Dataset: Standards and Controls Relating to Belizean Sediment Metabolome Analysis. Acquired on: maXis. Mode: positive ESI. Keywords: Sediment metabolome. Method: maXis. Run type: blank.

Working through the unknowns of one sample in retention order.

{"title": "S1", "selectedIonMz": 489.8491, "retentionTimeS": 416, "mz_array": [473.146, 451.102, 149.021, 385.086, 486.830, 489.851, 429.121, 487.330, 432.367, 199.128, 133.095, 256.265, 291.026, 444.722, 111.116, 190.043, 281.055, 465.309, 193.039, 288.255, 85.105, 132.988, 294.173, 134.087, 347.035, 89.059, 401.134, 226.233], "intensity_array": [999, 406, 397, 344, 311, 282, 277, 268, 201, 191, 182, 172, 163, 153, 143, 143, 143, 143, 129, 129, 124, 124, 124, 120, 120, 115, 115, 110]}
By mass alone: 111.116 C8H15+, 89.059 C4H9O2+. No formula scored well. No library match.

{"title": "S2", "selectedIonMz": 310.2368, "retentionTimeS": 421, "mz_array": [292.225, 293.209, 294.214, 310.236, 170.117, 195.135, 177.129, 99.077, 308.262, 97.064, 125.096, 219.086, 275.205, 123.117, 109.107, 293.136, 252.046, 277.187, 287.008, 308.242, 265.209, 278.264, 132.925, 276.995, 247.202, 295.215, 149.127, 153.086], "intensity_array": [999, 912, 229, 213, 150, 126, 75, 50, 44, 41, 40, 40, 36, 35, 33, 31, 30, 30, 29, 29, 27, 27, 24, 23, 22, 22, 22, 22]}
Ion C18H32NO3+, likely [M+H]+ of C18H31NO3; structure open. Confidence 0.80.
Peak formulas, by exact mass: 97.064 = C6H9O+; 125.096 = C8H13O+; 170.117 = C9H16NO2+; 292.225 = C18H30NO2+ (loss of H2O); 293.209 = C18H29O3+ (loss of NH3); 310.236 = precursor

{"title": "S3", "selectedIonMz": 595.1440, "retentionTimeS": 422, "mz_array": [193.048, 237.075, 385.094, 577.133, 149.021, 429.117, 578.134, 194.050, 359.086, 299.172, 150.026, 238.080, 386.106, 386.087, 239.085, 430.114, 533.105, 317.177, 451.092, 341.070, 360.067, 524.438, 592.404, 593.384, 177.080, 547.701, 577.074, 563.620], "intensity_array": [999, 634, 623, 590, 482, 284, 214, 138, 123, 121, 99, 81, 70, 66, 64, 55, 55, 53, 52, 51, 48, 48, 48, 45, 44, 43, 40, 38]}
Tentative formulas, best first: C31H23N4O9+, score 0.19. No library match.
